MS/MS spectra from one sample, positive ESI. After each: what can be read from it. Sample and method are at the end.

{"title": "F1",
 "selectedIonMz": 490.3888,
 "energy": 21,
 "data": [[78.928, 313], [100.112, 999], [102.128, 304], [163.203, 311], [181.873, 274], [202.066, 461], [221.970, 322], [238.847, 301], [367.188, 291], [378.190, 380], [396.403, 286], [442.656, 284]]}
Composition C30H52NO4+; not identified further. Some main peaks are unassigned, so the spectrum may be mixed. Elutes at 934 s.

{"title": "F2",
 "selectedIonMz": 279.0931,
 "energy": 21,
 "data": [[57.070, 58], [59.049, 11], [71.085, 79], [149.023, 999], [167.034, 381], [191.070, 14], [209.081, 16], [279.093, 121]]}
Ion formula probably C18H16OP+. The call may need more than this one scan. Some main peaks are unassigned, so the spectrum may be mixed. The spectrum may be mixed. Elutes at 935 s.

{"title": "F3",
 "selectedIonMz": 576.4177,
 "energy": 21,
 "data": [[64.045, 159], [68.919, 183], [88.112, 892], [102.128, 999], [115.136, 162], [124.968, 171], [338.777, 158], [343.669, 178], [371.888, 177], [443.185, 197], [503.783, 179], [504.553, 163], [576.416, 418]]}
Formula candidates: C34H59NO4P+ 0.12. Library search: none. Elutes at 936 s.

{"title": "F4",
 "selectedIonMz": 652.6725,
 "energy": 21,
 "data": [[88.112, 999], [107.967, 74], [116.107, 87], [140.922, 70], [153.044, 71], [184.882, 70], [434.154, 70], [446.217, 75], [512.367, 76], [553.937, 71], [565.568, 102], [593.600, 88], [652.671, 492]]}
Formula: undetermined. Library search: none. Elutes at 936 s.

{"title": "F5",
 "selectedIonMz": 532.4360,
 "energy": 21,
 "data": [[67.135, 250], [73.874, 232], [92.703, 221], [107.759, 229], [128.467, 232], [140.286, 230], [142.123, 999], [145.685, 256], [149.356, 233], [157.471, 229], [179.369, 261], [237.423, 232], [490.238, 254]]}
Ion formula probably C33H58NO4+. A better scan would help confirm this. Some main peaks are unassigned, so the spectrum may be mixed. The spectrum may be mixed. Elutes at 937 s.

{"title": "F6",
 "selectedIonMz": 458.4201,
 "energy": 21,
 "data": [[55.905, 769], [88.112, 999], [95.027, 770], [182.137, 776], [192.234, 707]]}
Ion formula probably C27H56NO4+. A better scan would help confirm this. Some main peaks are unassigned, so the spectrum may be mixed. Elutes at 939 s.

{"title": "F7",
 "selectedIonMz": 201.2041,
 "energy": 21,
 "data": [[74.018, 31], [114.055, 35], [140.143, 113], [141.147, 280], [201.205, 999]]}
Composition C12H26NO+; not identified further. The selected precursor is its M+1 isotope peak. Elutes at 939 s.

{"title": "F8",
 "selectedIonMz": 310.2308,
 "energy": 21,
 "data": [[51.051, 14], [53.012, 14], [57.940, 12], [78.963, 13], [125.107, 220, "C7H13N2+"], [149.919, 13], [179.872, 14], [207.186, 476, "C13H23N2+"], [215.989, 14], [310.231, 999, "C17H32N3S+ (precursor)"]]}
[M+H]+ of C17H31N3S; best candidate, uncertain: N,N'-dicyclohexylthiomorpholine-4-carboximidamide, C1CCC(N=C(NC2CCCCC2)N2CCSCC2)CC1. Elutes at 940 s.
Ranked candidates for C17H31N3S [M+H]+: 0.57 N,N'-dicyclohexylthiomorpholine-4-carboximidamide, C1CCC(N=C(NC2CCCCC2)N2CCSCC2)CC1 | 0.43 none of these

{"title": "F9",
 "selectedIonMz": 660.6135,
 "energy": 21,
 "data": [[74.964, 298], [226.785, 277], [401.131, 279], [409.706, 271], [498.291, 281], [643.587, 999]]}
Reads as inorganic or metal-containing ion. Elutes at 942 s.

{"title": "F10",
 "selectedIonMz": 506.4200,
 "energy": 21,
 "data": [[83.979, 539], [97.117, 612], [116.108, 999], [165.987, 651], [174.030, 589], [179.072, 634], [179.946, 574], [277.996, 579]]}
Ion formula probably C31H56NO4+. A better scan would help confirm this. Some main peaks are unassigned, so the spectrum may be mixed. The spectrum may be mixed. Elutes at 942 s.

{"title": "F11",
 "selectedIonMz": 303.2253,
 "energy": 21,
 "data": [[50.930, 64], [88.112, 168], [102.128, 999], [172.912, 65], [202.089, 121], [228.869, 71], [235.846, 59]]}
Formula: undetermined. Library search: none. Elutes at 943 s.

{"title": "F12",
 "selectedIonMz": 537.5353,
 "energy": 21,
 "data": [[67.026, 23], [109.936, 24], [133.935, 23], [136.973, 22], [234.244, 31], [281.295, 287, "C18H37N2+"], [282.279, 543, "C18H36NO+"], [299.306, 467, "C18H39N2O+"], [537.535, 999, "C34H69N2O2+ (precursor)"]]}
Likely N-[2-(hexadecanoylamino)ethyl]hexadecanamide, CCCCCCCCCCCCCCCC(=O)NCCNC(=O)CCCCCCCCCCCCCCC or a close isomer (C34H68N2O2, [M+H]+). Elutes at 946 s.
Ranked candidates for C34H68N2O2 [M+H]+: 0.72 N-[2-(hexadecanoylamino)ethyl]hexadecanamide, CCCCCCCCCCCCCCCC(=O)NCCNC(=O)CCCCCCCCCCCCCCC | 0.04 2-hexyl-N-[2-(2-hexyldecanoylamino)ethyl]decanamide, CCCCCCCCC(CCCCCC)C(=O)NCCNC(=O)C(CCCCCC)CCCCCCCC | 0.24 none of these

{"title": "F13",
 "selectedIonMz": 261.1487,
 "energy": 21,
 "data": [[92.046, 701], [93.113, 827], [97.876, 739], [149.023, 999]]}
Ion formula probably C16H21O3+. Elutes at 947 s.

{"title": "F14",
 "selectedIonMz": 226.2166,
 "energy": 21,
 "data": [[58.017, 21], [60.887, 22], [61.944, 21], [86.097, 41, "C5H12N+"], [90.870, 25], [95.051, 24], [100.112, 42, "C6H14N+"], [102.128, 46, "C6H16N+"], [126.128, 52, "C8H16N+"], [154.159, 38, "C10H20N+ (C4H8O lost)"], [154.801, 22], [201.996, 22], [202.065, 36], [226.217, 999, "C14H28NO+ (precursor)"]]}
Ion formula probably C14H28NO+. A better scan would help confirm this. Elutes at 948 s.

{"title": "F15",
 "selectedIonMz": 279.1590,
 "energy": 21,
 "data": [[57.070, 57, "C4H9+"], [71.086, 84, "C5H11+"], [149.023, 999, "C8H5O3+"], [167.034, 409, "C8H7O4+"], [191.070, 16], [209.081, 15], [279.159, 59, "C16H23O4+ (precursor)"]]}
[M+H]+ of C16H22O4; best candidate, uncertain: MEHP, CCCCC(CC)COC(=O)c1ccccc1C(=O)O. Elutes at 949 s.
Ranked candidates for C16H22O4 [M+H]+: 0.67 MEHP, CCCCC(CC)COC(=O)c1ccccc1C(=O)O | 0.04 Octyl hydrogen phthalate, CCCCCCCCOC(=O)c1ccccc1C(=O)O | 0.29 none of these

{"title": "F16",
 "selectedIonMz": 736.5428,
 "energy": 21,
 "data": [[90.986, 31], [104.095, 24], [119.116, 27], [207.898, 30], [260.833, 28], [379.835, 26], [439.992, 28], [457.454, 24], [495.264, 40, "C35H36NaO+"], [551.326, 56], [607.389, 110, "C43H52NaO+"], [663.455, 162, "C47H60NaO+ (C4H11N lost)"], [736.542, 999, "C51H71NNaO+ (precursor)"]]}
Ion formula probably C51H71NNaO+. A better scan would help confirm this. Elutes at 953 s.

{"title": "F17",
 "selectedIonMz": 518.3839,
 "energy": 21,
 "data": [[128.107, 999, "C7H14NO+"], [134.988, 229], [285.775, 223], [454.409, 199]]}
Ion formula probably C31H52NO5+. Elutes at 953 s.

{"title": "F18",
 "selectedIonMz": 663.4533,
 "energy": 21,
 "data": [[98.926, 6], [116.107, 6], [121.846, 6], [163.989, 7], [214.927, 7], [238.028, 7], [312.815, 6], [331.165, 7], [374.653, 8], [439.204, 54, "C26H32O4P+"], [495.265, 505, "C30H40O4P+"], [496.269, 28], [551.328, 540, "C34H48O4P+"], [552.331, 21], [598.773, 7], [607.391, 420, "C38H56O4P+ (C4H8 lost)"], [608.394, 15], [663.453, 999, "C42H64O4P+ (precursor)"]]}
Likely Tris(2,4-di-tert-butylphenyl)phosphate, CC(C)(C)c1ccc(OP(=O)(Oc2ccc(C(C)(C)C)cc2C(C)(C)C)Oc2ccc(C(C)(C)C)cc2C(C)(C)C)c(C(C)(C)C)c1 (C42H63O4P, [M+H]+). Elutes at 956 s.
Ranked candidates for C42H63O4P [M+H]+: 0.81 Tris(2,4-di-tert-butylphenyl)phosphate, CC(C)(C)c1ccc(OP(=O)(Oc2ccc(C(C)(C)C)cc2C(C)(C)C)Oc2ccc(C(C)(C)C)cc2C(C)(C)C)c(C(C)(C)C)c1 | 0.19 none of these

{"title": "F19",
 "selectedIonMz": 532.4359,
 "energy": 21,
 "data": [[77.993, 244], [103.018, 232], [142.123, 999, "C8H16NO+"], [162.956, 262], [179.129, 237], [272.887, 238], [316.924, 233]]}
Ion formula probably C33H58NO4+. A better scan would help confirm this. Elutes at 956 s.

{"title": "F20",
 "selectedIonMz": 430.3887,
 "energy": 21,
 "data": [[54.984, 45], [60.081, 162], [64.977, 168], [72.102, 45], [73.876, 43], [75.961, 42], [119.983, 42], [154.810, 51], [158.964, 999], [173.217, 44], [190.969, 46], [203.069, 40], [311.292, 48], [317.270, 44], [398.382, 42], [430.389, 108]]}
Ion formula probably C26H48N5+. Another ion of the same compound would help confirm this. Some main peaks are unassigned, so the spectrum may be mixed. The spectrum may be mixed. Elutes at 956 s.

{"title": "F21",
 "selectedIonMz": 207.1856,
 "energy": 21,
 "data": [[83.086, 186, "C6H11+"], [86.904, 49], [125.107, 832, "C7H13N2+ (C6H10 lost)"], [182.034, 56], [207.186, 999, "C13H23N2+ (precursor)"]]}
[M+H]+ of C13H22N2; best candidate, uncertain: N,N'-Dicyclohexylcarbodiimide, C(=NC1CCCCC1)=NC1CCCCC1. Likely class: Organonitrogen compounds. Elutes at 957 s.
Ranked candidates for C13H22N2 [M+H]+: 0.60 N,N'-Dicyclohexylcarbodiimide, C(=NC1CCCCC1)=NC1CCCCC1 | 0.40 none of these

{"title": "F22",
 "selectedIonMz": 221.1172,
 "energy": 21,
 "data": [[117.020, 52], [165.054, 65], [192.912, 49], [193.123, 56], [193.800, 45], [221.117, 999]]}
Likely formula C13H16O3 ([M+H]+, ion C13H17O3+). Elutes at 958 s.

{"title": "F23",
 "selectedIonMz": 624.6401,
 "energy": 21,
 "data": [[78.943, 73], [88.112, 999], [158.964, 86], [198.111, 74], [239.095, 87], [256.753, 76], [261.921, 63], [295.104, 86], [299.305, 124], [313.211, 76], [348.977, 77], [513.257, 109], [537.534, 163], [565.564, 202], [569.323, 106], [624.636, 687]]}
Formula candidates: C39H82N3O2+ 0.08. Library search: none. Elutes at 960 s.

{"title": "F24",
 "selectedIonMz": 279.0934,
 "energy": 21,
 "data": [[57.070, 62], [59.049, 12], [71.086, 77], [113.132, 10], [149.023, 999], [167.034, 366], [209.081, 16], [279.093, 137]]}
Ion formula probably C18H16OP+. The call may need more than this one scan. Some main peaks are unassigned, so the spectrum may be mixed. The spectrum may be mixed. Elutes at 960 s.

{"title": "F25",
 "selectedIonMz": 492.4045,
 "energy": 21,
 "data": [[58.897, 11], [64.883, 13], [85.101, 52, "C6H13+"], [102.128, 999, "C6H16N+"], [164.933, 11], [391.285, 14], [492.405, 74, "C30H54NO4+ (precursor)"]]}
[M+H]+ of C30H53NO4; best candidate, uncertain: CCCCCCNC(=O)CCC(C)C1CCC2C3C(O)CC4CC(O)CCC4(C)C3CC(O)C12C. Elutes at 962 s.
Ranked candidates for C30H53NO4 [M+H]+: 0.51 CCCCCCNC(=O)CCC(C)C1CCC2C3C(O)CC4CC(O)CCC4(C)C3CC(O)C12C | 0.04 CCCCCCNC(=O)CCC(C)C1CCC2C3C(O)C(O)C4CC(O)CCC4(C)C3CCC12C (in silico) | 0.45 none of these

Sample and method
Species: Homo sapiens; human cytomegalovirus
Instrument: Thermo Orbitrap Exploris 240
Sample metadata: material: cultured primary fibroblast cells; strain: primary human foreskin fibroblasts (HFF); dose: 100 ug/mL; time: 72 hours post infection; treatment: HCMV infection with phosphonoacetic acid; method: positive mode, reversed phase C18
Project: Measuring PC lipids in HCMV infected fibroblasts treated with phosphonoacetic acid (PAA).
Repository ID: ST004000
